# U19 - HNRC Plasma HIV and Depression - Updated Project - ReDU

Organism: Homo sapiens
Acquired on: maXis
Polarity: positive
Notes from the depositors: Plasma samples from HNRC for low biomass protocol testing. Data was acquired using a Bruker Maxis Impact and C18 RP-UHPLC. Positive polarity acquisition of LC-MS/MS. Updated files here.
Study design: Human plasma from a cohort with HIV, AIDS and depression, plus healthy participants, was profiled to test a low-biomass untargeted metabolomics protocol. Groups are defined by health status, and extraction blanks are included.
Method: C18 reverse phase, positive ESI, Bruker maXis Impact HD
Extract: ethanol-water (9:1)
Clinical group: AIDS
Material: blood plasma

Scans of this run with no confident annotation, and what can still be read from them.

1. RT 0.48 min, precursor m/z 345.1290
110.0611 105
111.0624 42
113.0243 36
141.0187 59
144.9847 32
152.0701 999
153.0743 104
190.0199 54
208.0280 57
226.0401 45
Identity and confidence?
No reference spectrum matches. Formula: undetermined. Fragments with one fitting formula: 152.0701 C8H10NO2+, 141.0187 C6H5O4+.

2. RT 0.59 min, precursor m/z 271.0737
140.0165 999 C6H6NOS+
141.0174 87
142.0125 46 C5H4NO4+
149.0046 47 C8H5OS+
166.0318 173 C8H8NOS+
182.0250 41
190.0156 84
208.0385 134
209.0317 56
226.0409 141 C9H10N2O3S+•
What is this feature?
Likely formula C11H14N2O4S ([M+H]+, ion C11H15N2O4S+). This scan alone may not settle the call. (p = 0.80).
Chance of each structure for C11H14N2O4S [M+H]+: 3-(Cystein-S-yl)paracetamol, CC(=O)Nc1ccc(O)c(SCC(N)C(=O)O)c1, p=0.34 | O=C(O)C1COCCN1C(=O)CCc1cscn1, p=0.05 | O=C(O)C1CN(C(=O)CCc2cscn2)CCO1, p=0.03 | something else, p=0.58

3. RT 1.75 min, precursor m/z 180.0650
77.0394 130 C6H5+
81.0350 32
95.0505 104
97.9691 71
100.9326 26
105.0336 999 C7H5O+
105.0701 26
106.0367 64
113.9649 52
152.9522 23
What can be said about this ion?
Ion formula C9H10NO3+; adduct and structure open. Likely class: Benzene and substituted derivatives. This scan alone may not settle the call. (p = 0.96)

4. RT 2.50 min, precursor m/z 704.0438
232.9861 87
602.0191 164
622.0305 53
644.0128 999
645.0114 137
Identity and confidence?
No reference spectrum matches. Tentative formulas, best first: C19H22ClF3N3O20+ (score 0.86, explains 100%). The first would be C19H21ClF3N3O20 as [M+H]+. Assuming C19H22ClF3N3O20+: fragment formulas: 644.0128 C18H18ClF3NO19+, 232.9861 C5H7ClFO7+.

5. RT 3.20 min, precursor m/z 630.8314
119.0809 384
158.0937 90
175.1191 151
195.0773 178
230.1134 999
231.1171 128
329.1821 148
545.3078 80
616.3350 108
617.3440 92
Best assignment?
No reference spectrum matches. Formula: undetermined. Fragments with one fitting formula: 119.0809 C4H11N2O2+.

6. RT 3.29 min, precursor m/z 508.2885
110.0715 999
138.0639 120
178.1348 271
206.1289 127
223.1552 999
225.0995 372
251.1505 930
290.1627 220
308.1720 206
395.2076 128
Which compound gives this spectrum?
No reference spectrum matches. Formula: undetermined. Fragments with one fitting formula: 110.0715 C5H8N3+. Often a marker: 110.0715 (histidine immonium); isomers are possible.

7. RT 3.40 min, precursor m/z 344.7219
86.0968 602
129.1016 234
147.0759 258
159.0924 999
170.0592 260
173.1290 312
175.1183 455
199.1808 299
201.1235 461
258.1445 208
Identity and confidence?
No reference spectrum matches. Formula: undetermined. Fragments with one fitting formula: 86.0968 C5H12N+. Often a marker: 86.0968 (leucine or isoleucine immonium); isomers are possible.

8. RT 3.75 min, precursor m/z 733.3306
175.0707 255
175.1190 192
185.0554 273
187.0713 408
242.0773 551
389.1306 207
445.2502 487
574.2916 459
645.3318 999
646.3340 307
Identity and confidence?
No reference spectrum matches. Formula: undetermined.

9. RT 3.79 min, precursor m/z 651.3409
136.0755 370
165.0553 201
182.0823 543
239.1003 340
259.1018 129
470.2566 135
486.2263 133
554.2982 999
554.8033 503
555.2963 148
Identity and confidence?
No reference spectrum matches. Formula: undetermined. Fragments with one fitting formula: 136.0755 C8H10NO+. Often a marker: 136.0755 (tyrosine immonium); isomers are possible.

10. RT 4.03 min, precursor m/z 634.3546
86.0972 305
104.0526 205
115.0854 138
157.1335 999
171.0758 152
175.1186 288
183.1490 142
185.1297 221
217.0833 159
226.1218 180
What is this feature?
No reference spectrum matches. Formula: undetermined. Fragments with one fitting formula: 171.0758 C7H11N2O3+, 157.1335 C8H17N2O+.

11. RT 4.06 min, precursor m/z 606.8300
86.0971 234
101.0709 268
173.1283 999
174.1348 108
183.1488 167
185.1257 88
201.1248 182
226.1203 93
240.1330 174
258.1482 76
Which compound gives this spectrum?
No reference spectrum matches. Formula: undetermined. Fragments with one fitting formula: 174.1348 C6H16N5O+, 173.1283 C8H17N2O2+, 101.0709 C4H9N2O+.

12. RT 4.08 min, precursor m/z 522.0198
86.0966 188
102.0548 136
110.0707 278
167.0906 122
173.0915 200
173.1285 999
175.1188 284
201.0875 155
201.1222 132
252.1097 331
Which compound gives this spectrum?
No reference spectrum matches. Formula: undetermined. Fragments with one fitting formula: 173.1285 C8H17N2O2+, 173.0915 C7H13N2O3+, 110.0707 C5H8N3+, 102.0548 C4H8NO2+, 86.0966 C5H12N+. Often a marker: 110.0707 (histidine immonium), 86.0966 (leucine or isoleucine immonium); isomers are possible.

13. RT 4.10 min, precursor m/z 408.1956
84.0809 228 C5H10N+
120.0814 155 C8H10N+
125.1075 999 C7H13N2+
140.0162 123 C6H6NOS+
146.0965 149 C10H12N+
156.0121 645 C6H6NO2S+
174.1290 129
176.1432 151 C12H18N+
234.1733 182 C14H22N2O+•
390.1847 301 C20H28N3O3S+
Which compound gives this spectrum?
Tentatively CC(C)(O)CN(CC(O)C(N)Cc1ccccc1)S(=O)(=O)c1ccc(N)cc1 (C20H29N3O4S, [M+H]+). Likely class: Benzene and substituted derivatives. (p = 0.62).
Chance of each structure for C20H29N3O4S [M+H]+: CC(C)(O)CN(CC(O)C(N)Cc1ccccc1)S(=O)(=O)c1ccc(N)cc1, p=0.62 | something else, p=0.38

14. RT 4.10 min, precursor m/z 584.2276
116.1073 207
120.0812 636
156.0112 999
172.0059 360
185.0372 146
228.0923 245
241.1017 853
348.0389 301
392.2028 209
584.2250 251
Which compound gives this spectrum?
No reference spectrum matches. Tentative formulas, best first: C26H38N3O10S+ (score 0.11, explains 85%). Fragments with one fitting formula: 120.0812 C8H10N+, 116.1073 C6H14NO+. Often a marker: 120.0812 (phenylalanine immonium); isomers are possible.

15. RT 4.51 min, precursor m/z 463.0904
231.0695 60
241.0523 999 C14H10ClN2+
242.0576 102
243.0494 299 C10H11O7+
269.0482 855 C15H10ClN2O+
270.0526 135
271.0446 196 C11H11O8+
287.0604 511
288.0585 76
289.0568 157
Annotation?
[M+H]+ of C21H19ClN2O8; probably Oxazepam glucuronide, O=C1Nc2ccc(Cl)cc2C(c2ccccc2)=NC1OC1OC(C(=O)O)C(O)C(O)C1O or a near isomer. Likely class: Organooxygen compounds. (p = 0.90).
Chance of each structure for C21H19ClN2O8 [M+H]+: Oxazepam glucuronide, O=C1Nc2ccc(Cl)cc2C(c2ccccc2)=NC1OC1OC(C(=O)O)C(O)C(O)C1O, p=0.90 | something else, p=0.10

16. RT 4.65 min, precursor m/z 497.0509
229.0519 107 C13H10ClN2+
275.0147 999
276.0159 135
277.0117 559 C10H10ClO7+
303.0094 584 C15H9Cl2N2O+
304.0104 168
305.0060 313 C11H10ClO8+
321.0192 549 C15H11Cl2N2O2+
322.0230 148
323.0164 370
What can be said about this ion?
Ion formula C21H19Cl2N2O8+; adduct and structure open. Likely class: Organooxygen compounds. (p = 1.00)

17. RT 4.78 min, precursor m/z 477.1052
141.0194 69
255.0686 999 C15H12ClN2+
256.0681 131 C10H12N2O6+•
257.0641 259
283.0655 201
284.0676 85
285.0574 143
301.0735 293 C16H14ClN2O2+
302.1750 52
303.0715 95
Best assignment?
[M+H]+ of C22H21ClN2O8; probably CN1C(=O)C(OC2OC(C(=O)O)C(O)C(O)C2O)N=C(c2ccccc2)c2cc(Cl)ccc21 or a near isomer. Likely class: Organooxygen compounds. (p = 0.71).
Chance of each structure for C22H21ClN2O8 [M+H]+: CN1C(=O)C(OC2OC(C(=O)O)C(O)C(O)C2O)N=C(c2ccccc2)c2cc(Cl)ccc21, p=0.71 | something else, p=0.29

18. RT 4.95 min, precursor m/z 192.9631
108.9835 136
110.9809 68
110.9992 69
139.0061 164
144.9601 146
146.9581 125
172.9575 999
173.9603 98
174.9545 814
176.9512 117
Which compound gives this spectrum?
Ion formula C7H5Cl2O2+; adduct and structure open. What was isolated is the M+2 isotope of that ion.

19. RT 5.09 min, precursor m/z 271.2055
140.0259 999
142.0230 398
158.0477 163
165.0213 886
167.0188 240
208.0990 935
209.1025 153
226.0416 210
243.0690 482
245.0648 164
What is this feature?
Tentative composition C19H27O+.

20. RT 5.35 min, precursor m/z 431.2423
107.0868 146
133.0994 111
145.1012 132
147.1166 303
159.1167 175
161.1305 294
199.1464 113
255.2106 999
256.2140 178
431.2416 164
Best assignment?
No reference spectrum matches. Formula: undetermined. Mass differences fit C6H8O6 to 255.2106. Fragments with one fitting formula: 159.1167 C12H15+, 147.1166 C11H15+, 145.1012 C11H13+.

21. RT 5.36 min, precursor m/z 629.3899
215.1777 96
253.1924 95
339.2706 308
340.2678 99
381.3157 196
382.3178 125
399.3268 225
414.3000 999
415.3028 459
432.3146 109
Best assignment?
Ion formula C33H57O11+; adduct and structure open. This scan alone may not settle the call.

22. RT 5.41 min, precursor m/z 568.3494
201.1610 65
215.1784 111 C16H23+
229.1623 53
246.1805 58
321.2574 135
339.2662 376
340.2671 53
356.2930 999
357.2977 169
511.2339 57
Best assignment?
Ion formula C30H50NO9+; adduct and structure open. This scan alone may not settle the call. (p = 0.92)

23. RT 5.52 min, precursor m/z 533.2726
154.9328 45
172.9404 66
181.0123 50 C8H5O5+
199.0221 120 C6H8NaO6+
199.0536 42
357.2400 999 C21H34NaO3+
358.2436 160
375.2506 68 C21H36NaO4+
445.1616 39
533.2715 274 C27H42NaO9+ precursor
Annotation?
Likely formula C27H42O9 ([M+Na]+, ion C27H42NaO9+). Likely class: Steroids and steroid derivatives. (p = 0.87).
Chance of each structure for C27H42O9 [M+Na]+: 17alpha-hydroxypregnanolone glucuronide, CC(=O)C1(O)CCC2C3CCC4CC(OC5OC(C(=O)O)C(O)C(O)C5O)CCC4(C)C3CCC21C, p=0.08 | CC12CCC(O)CC1CCC1C2CCC2(C)C(C(=O)COC3OC(C(=O)O)C(O)C(O)C3O)CCC12, p=0.06 | something else, p=0.86

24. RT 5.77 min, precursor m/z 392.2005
86.0986 67
92.0506 72
108.0443 159 C6H6NO+
120.0779 102
127.1220 90 C7H15N2+
146.0956 93 C10H12N+
156.0113 999 C6H6NO2S+
157.0160 188
202.1612 104
392.2026 102 C20H30N3O3S+ precursor
Annotation?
Tentatively CC(C)CN(CC(O)C(N)Cc1ccccc1)S(=O)(=O)c1ccc(N)cc1 or a related isomer (C20H29N3O3S, [M+H]+). Likely class: Benzene and substituted derivatives. (p = 0.53).
Chance of each structure for C20H29N3O3S [M+H]+: CC(C)CN(CC(O)C(N)Cc1ccccc1)S(=O)(=O)c1ccc(N)cc1, p=0.41 | something else, p=0.59

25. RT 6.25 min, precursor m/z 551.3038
161.1331 66 C12H17+
177.1688 66
189.1617 141
217.1600 125
235.1692 145 C15H23O2+
271.2080 120 C16H31OS+
317.2145 68 C17H33O3S+
376.2862 66
453.3353 232 C30H45O3+
551.3054 999 C30H47O7S+ precursor
Best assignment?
Tentative composition C30H47O7S+. (p = 0.56)

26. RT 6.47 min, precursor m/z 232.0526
90.0323 41
98.9988 86 C5H4Cl+
105.0334 150 C7H5O+ benzoyl
126.0104 656 C6H5ClN+
128.0071 118
148.0862 52
154.0052 999 C7H5ClNO+
155.0082 164
156.0018 164
Annotation?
[M+H]+ of C13H10ClNO, probably 2-Amino-5-chlorobenzophenone, Nc1ccc(Cl)cc1C(=O)c1ccccc1. Likely class: Benzene and substituted derivatives. (p = 0.73).
Chance of each structure for C13H10ClNO [M+H]+: 2-Amino-5-chlorobenzophenone, Nc1ccc(Cl)cc1C(=O)c1ccccc1, p=0.73 | (2-amino-4-chlorophenyl)-phenylmethanone, Nc1cc(Cl)ccc1C(=O)c1ccccc1, p=0.04 | something else, p=0.23

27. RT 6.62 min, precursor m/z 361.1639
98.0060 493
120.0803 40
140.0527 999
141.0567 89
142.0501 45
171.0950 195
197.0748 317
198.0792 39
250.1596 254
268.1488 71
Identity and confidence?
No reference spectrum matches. Tentative formulas, best first: C12H29N2O8S+ (score 0.10, explains 65%).

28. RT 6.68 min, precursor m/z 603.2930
98.9833 163 H4O4P+
119.0859 161 C9H11+
145.1019 211 C11H13+
155.0103 999 C3H8O5P+
171.1177 156 C13H15+
199.1473 167 C15H19+
203.1814 343
269.2282 300
287.2389 363
361.2755 229
Identity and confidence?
Tentative composition C29H48O11P+. (p = 0.69)

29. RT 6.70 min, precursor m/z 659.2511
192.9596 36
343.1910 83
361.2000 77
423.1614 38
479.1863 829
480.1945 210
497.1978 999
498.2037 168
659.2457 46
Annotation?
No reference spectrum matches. Formula: undetermined. Mass differences fit C6H10O5 to 497.1978, C6H12O6 to 479.1863.

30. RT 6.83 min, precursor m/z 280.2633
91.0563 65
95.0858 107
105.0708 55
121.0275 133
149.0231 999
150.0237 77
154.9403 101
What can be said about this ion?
Tentative composition C18H34NO+. This spectrum alone may not be enough to confirm it. Some main peaks are unassigned, so the spectrum may be mixed.

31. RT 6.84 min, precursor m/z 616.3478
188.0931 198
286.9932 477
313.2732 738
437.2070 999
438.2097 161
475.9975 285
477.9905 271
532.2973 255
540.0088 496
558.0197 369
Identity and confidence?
Ion formula C27H55NO12P+; adduct and structure open. This scan alone may not settle the call. Some main peaks are unassigned, so the spectrum may be mixed.

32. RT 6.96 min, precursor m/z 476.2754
195.0016 112
313.2740 420 C19H37O3+
314.2792 78
339.1610 60
353.2663 70 C19H38NaO4+
405.1593 92
415.2252 124
423.1745 55
433.2316 999 C19H39NaO7P+
434.2354 194
Best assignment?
Probably LPE 16:0, C21H44NO7P, as [M+Na]+. This ion alone may not settle the call. (p = 0.78)

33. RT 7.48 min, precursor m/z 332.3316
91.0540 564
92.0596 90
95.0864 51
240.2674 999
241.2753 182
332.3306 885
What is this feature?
[M]+ of C23H42N: Benzyl-dimethyl-tetradecylammonium, CCCCCCCCCCCCCC[N+](C)(C)Cc1ccccc1, or an isomer much like it.

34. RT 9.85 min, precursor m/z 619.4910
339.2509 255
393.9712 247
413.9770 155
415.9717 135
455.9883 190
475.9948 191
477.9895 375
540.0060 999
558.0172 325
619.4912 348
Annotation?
Tentative composition C36H68NaO6+. This ion alone may not settle the call. Some main peaks are unassigned, so the spectrum may be mixed.

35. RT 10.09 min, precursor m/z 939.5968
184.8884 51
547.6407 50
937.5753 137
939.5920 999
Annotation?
Tentative composition C49H89NaO13P+. This scan alone may not settle the call.

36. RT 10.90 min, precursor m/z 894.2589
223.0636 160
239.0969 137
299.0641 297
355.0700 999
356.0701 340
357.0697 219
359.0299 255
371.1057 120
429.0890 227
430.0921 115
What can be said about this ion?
Reads as siloxane background ion. (p = 0.95)
